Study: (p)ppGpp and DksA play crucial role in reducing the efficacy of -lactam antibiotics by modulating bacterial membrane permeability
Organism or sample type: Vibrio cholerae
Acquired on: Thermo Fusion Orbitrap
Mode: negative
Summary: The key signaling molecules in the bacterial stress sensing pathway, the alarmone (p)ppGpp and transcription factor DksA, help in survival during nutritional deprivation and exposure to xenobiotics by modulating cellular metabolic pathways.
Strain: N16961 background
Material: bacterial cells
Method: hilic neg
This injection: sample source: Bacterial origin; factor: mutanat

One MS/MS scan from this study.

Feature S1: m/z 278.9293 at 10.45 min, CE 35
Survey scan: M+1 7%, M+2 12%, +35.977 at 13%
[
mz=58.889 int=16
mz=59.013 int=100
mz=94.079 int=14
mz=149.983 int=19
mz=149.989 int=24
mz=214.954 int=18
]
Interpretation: Probably not a sample metabolite as such: salt cluster ion, C4H6O8ClNaK-.
